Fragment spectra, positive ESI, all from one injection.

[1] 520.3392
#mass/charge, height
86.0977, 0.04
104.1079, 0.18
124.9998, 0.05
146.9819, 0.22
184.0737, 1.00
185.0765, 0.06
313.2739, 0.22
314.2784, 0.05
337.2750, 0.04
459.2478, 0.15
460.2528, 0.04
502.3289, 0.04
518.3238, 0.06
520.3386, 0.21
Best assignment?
Tentatively the lipid LPC 18:2 (C26H50NO7P, [M+H]+). Confidence 0.54. Observed at 6.9 min.
Peak formulas, by exact mass: 520.3386 C26H51NO7P+ precursor | 313.2739 C19H37O3+ | 184.0737 C5H15NO4P+ | 124.9998 C2H6O4P+ | 104.1079 C5H14NO+

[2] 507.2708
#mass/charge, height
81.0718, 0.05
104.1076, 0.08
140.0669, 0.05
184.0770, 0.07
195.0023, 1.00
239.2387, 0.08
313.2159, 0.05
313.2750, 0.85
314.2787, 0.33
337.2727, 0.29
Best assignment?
Best ion formula, uncertain: C22H45NaO9P+. This scan alone may not settle the call. Observed at 7.0 min.

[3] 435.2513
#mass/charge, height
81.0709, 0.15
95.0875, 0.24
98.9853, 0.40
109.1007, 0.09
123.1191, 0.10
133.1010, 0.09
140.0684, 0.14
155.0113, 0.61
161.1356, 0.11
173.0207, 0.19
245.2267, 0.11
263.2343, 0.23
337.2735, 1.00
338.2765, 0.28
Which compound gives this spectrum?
Best ion formula, uncertain: C21H40O7P+. Another ion of the same compound would help confirm this. Confidence 0.83. Observed at 7.2 min.
Peak formulas, by exact mass: 337.2735 C21H37O3+ (H3PO4 lost) | 245.2267 C18H29+ (C3H11O7P lost) | 173.0207 C3H10O6P+ | 155.0113 C3H8O5P+ | 133.1010 C10H13+ | 109.1007 C8H13+ | 98.9853 H4O4P+ | 81.0709 C6H9+

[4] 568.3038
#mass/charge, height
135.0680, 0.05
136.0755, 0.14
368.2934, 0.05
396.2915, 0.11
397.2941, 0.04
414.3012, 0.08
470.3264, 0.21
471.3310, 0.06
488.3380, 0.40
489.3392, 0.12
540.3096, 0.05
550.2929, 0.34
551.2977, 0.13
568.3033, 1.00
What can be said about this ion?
Formula candidates: C24H52NNaO8PS+ 0.08. Mass differences fit H2O to 550.2929, CO to 540.3096, HPO3 to 488.3380, H3PO4 to 470.3264. Observed at 7.4 min.

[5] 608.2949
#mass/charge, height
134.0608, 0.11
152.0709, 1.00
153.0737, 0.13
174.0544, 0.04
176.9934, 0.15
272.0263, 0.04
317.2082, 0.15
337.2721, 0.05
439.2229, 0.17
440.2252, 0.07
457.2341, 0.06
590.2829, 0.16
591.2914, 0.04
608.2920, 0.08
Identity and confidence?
Best ion formula, uncertain: C29H48NNaO9P+. Confidence 0.55. Observed at 7.4 min.
Peak formulas, by exact mass: 608.2920 C29H48NNaO9P+ precursor | 457.2341 C21H39NaO7P+ (C8H9NO2 lost) | 439.2229 C21H37NaO6P+ (C8H11NO3 lost) | 337.2721 C19H38NaO3+ | 317.2082 C18H30NaO3+ | 176.9934 C3H7NaO5P+ | 152.0709 C8H10NO2+ | 134.0608 C8H8NO+

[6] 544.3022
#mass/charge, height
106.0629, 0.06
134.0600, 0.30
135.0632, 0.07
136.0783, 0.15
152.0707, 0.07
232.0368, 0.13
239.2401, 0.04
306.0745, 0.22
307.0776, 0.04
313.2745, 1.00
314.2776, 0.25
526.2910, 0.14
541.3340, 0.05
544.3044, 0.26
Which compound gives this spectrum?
Formula candidates: C29H42N3O7+ 0.44. Mass differences fit H2O to 526.2910. Fragments with one fitting formula: 152.0707 C8H10NO2+. Observed at 7.6 min.

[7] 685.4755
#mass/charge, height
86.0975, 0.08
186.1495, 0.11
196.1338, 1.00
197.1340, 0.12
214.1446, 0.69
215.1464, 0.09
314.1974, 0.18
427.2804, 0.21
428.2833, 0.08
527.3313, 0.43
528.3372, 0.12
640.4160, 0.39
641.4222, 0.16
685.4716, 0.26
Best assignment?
Tentatively Enniatin I, CCC(C)C1OC(=O)C(C(C)C)N(C)C(=O)C(C(C)C)OC(=O)C(C(C)C)N(C)C(=O)C(C(C)CC)OC(=O)C(C(C)C)N(C)C1=O or a related isomer (C35H61N3O9, [M+NH4]+). Likely class: Peptidomimetics. Confidence 0.52. Observed at 7.9 min.
Peak formulas, by exact mass: 685.4716 C35H65N4O9+ precursor | 640.4160 C33H58N3O9+ (C2H7N lost) | 427.2804 C22H39N2O6+ | 314.1974 C16H28NO5+ | 214.1446 C11H20NO3+ | 196.1338 C11H18NO2+ | 186.1495 C10H20NO2+ | 86.0975 C5H12N+

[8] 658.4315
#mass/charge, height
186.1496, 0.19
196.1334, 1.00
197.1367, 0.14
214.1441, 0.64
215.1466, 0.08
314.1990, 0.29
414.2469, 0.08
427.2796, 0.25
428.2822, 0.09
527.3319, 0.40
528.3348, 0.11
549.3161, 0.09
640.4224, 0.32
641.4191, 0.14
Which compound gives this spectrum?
C33H60N3O10+; most likely C33H59N3O10 as [M+H]+. No structure assigned. Confidence 0.71. Observed at 7.9 min.
Chance of each structure for C33H59N3O10 [M+H]+: CC(C)C(O)C(=O)N(C)C(C(=O)OC(C(=O)N(C)C(C(=O)OC(C(=O)N(C)C(C(=O)O)C(C)C)C(C)C)C(C)C)C(C)C)C(C)C (in silico), p=0.20 | something else, p=0.80
Peak formulas, by exact mass: 527.3319 C27H47N2O8+ (C6H13NO2 lost) | 427.2796 C22H39N2O6+ | 314.1990 C19H26N2O2+• | 214.1441 C11H20NO3+ | 196.1334 C11H18NO2+ | 186.1496 C10H20NO2+

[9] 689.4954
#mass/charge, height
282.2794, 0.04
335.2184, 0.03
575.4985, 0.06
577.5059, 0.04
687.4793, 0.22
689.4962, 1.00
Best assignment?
Formula candidates: C36H69N2O10+ 0.23. Observed at 8.9 min.

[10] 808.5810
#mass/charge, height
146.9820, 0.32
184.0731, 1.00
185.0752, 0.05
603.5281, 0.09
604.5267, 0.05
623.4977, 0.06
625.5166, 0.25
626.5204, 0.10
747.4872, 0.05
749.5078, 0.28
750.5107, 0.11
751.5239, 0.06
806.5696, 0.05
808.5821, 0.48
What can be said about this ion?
Best ion formula, uncertain: C44H84NNaO8P+. Another ion of the same compound would help confirm this. Confidence 0.72. Observed at 9.0 min.
Peak formulas, by exact mass: 808.5821 C44H84NNaO8P+ precursor | 751.5239 C41H77NaO8P+ (C3H7N lost) | 604.5267 C36H71NNaO4+ | 146.9820 C2H5NaO4P+

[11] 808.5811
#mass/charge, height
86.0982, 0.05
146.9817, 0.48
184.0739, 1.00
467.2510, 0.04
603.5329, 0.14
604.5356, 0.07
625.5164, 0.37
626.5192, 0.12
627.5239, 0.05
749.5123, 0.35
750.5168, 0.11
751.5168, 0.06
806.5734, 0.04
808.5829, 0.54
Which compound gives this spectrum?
Best ion formula, uncertain: C44H84NNaO8P+. Another ion of the same compound would help confirm this. Confidence 0.78. Observed at 9.3 min.
Peak formulas, by exact mass: 808.5829 C44H84NNaO8P+ precursor | 749.5123 C41H75NaO8P+ (C3H9N lost) | 603.5329 C37H72NaO4+ | 146.9817 C2H5NaO4P+

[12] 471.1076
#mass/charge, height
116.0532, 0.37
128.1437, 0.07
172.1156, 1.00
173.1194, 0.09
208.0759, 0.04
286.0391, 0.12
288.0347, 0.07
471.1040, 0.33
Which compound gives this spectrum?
Likely aluminium adduct ion: AlC17H25O12Na+. Confidence 0.61. Observed at 9.4 min.

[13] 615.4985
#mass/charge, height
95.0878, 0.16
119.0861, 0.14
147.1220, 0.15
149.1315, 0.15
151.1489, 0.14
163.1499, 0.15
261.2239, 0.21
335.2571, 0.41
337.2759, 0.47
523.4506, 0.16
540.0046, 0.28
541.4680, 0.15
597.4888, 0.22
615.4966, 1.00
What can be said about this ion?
The ion is C39H67O5+. This scan alone may not settle the call. Observed at 9.9 min.

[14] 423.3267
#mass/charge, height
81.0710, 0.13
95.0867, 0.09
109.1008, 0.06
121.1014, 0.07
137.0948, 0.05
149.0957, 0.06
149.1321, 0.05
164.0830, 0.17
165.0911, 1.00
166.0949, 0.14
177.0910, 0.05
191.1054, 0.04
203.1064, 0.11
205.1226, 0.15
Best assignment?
Best ion formula, uncertain: C29H43O2+. Likely class: Prenol lipids. Confidence 0.69. Observed at 10.1 min.
Chance of each structure: Vatiquinone, CC(C)=CCCC(C)=CCCC(C)=CCCC(C)(O)CCC1=C(C)C(=O)C(C)=C(C)C1=O as [M+H-H2O]+, p=0.07 | CC(C=CC1C(C)CCCC1(C)C)=CC=CC1(C)CCc2c(C)c(O)c(C)c(C)c2O1 as [M+H]+, p=0.06 | CC(C)=CCCC(C)=CCCC(C)=CC=CC1(C)CCc2c(C)c(O)c(C)c(C)c2O1 as [M+H]+ (in silico), p=0.04 | something else, p=0.83
Peak formulas, by exact mass: 205.1226 C13H17O2+ | 203.1064 C13H15O2+ | 177.0910 C11H13O2+ | 165.0911 C10H13O2+ | 164.0830 C10H12O2+• | 149.1321 C11H17+ | 149.0957 C10H13O+ | 121.1014 C9H13+ | 109.1008 C8H13+ | 95.0867 C7H11+ | 81.0710 C6H9+

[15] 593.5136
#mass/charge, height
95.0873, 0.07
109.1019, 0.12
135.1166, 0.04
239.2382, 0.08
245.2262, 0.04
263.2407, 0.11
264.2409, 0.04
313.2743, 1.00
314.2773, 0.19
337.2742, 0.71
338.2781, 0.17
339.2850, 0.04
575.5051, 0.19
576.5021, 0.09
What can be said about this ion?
Best ion formula, uncertain: C37H69O5+. Observed at 10.6 min.
Peak formulas, by exact mass: 575.5051 C37H67O4+ (H2O lost) | 337.2742 C21H37O3+ | 313.2743 C19H37O3+ | 245.2262 C18H29+ | 239.2382 C16H31O+ | 109.1019 C8H13+

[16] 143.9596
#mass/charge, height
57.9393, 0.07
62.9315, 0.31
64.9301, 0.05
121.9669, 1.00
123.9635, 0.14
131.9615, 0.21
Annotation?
Reads as inorganic or metal-containing ion. Confidence 0.80. Observed at 11.0 min.

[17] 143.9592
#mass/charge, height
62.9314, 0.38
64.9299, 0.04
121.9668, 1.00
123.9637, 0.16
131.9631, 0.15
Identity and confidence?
Reads as inorganic or metal-containing ion. Confidence 0.80. Observed at 11.0 min.

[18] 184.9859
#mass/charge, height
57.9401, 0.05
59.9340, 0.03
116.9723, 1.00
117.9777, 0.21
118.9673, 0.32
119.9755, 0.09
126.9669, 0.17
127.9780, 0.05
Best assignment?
Reads as inorganic or metal-containing ion. Confidence 0.80. Observed at 11.3 min.

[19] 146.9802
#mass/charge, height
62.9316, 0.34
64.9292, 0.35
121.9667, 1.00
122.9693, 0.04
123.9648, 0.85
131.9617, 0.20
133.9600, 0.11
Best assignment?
Reads as inorganic or metal-containing ion. Confidence 0.80. Observed at 11.7 min.

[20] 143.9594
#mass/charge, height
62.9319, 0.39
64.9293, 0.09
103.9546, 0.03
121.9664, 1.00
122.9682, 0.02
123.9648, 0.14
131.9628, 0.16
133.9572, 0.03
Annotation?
Reads as inorganic or metal-containing ion. Confidence 0.80. Observed at 11.8 min.

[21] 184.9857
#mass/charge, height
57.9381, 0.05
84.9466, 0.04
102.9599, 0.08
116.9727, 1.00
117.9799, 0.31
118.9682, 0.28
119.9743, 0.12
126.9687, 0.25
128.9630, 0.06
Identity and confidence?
Reads as inorganic or metal-containing ion. Confidence 0.80. Observed at 11.8 min.

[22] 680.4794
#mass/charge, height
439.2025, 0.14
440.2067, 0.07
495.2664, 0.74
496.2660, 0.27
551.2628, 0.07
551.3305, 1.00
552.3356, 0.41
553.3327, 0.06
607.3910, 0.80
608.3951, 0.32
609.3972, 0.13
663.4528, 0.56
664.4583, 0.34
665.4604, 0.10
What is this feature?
[M+NH4]+ of C42H63O4P, probably Tris(2,4-di-tert-butylphenyl)phosphate, CC(C)(C)c1ccc(OP(=O)(Oc2ccc(C(C)(C)C)cc2C(C)(C)C)Oc2ccc(C(C)(C)C)cc2C(C)(C)C)c(C(C)(C)C)c1. Likely class: Organic phosphoric acids and derivatives. Confidence 0.83. Observed at 11.8 min.
Chance of each structure for C42H63O4P [M+NH4]+: Tris(2,4-di-tert-butylphenyl)phosphate, CC(C)(C)c1ccc(OP(=O)(Oc2ccc(C(C)(C)C)cc2C(C)(C)C)Oc2ccc(C(C)(C)C)cc2C(C)(C)C)c(C(C)(C)C)c1, p=0.83 | something else, p=0.17
Peak formulas, by exact mass: 663.4528 C42H64O4P+ (NH3 lost) | 607.3910 C38H56O4P+ (C4H11N lost) | 551.3305 C34H48O4P+ (C8H19N lost) | 495.2664 C30H40O4P+ (C12H27N lost)

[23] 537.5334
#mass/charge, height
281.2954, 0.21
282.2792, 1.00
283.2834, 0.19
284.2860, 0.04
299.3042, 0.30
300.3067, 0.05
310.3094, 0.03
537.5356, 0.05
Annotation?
Tentatively N-[2-(hexadecanoylamino)ethyl]hexadecanamide, CCCCCCCCCCCCCCCC(=O)NCCNC(=O)CCCCCCCCCCCCCCC or a related isomer (C34H68N2O2, [M+H]+). This scan alone may not settle the call. Confidence 0.54. Observed at 11.9 min.
Chance of each structure for C34H68N2O2 [M+H]+: N-[2-(hexadecanoylamino)ethyl]hexadecanamide, CCCCCCCCCCCCCCCC(=O)NCCNC(=O)CCCCCCCCCCCCCCC, p=0.54 | something else, p=0.46
Peak formulas, by exact mass: 537.5356 C34H69N2O2+ precursor | 282.2792 C18H36NO+ | 281.2954 C18H37N2+

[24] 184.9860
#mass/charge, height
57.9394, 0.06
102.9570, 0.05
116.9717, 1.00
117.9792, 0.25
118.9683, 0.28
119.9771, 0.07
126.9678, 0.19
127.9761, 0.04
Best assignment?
Reads as inorganic or metal-containing ion. Confidence 0.80. Observed at 12.3 min.

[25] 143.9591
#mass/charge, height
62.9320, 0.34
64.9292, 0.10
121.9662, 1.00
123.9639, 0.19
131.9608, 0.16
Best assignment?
Reads as inorganic or metal-containing ion. Confidence 0.80. Observed at 12.3 min.

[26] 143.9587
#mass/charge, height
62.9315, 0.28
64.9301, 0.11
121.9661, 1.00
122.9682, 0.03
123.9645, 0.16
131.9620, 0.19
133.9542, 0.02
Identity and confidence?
Reads as inorganic or metal-containing ion. Confidence 0.80. Observed at 12.5 min.

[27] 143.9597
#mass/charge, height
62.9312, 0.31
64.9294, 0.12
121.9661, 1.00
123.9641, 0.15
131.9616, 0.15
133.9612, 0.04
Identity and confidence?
Reads as inorganic or metal-containing ion. Confidence 0.80. Observed at 12.8 min.

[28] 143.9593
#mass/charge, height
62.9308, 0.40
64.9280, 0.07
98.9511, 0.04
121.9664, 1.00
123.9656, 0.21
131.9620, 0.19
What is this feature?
Reads as inorganic or metal-containing ion. Confidence 0.80. Observed at 12.8 min.

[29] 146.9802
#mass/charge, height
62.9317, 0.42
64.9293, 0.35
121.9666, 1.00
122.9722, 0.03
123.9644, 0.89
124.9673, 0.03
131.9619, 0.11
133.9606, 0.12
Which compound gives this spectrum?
Reads as inorganic or metal-containing ion. Confidence 0.80. Observed at 13.1 min.

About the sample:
Source given for the study: food metagenome
MS platform: maXis
Preparation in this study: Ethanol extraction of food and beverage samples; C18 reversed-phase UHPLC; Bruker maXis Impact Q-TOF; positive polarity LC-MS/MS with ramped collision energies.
Run details: method: C18 RP-UHPLC, Bruker maXis Impact Q-TOF, positive mode LC-MS/MS; extract: ethanol; material: food and beverage
Title: Global Foodomics dataset 3500
MassIVE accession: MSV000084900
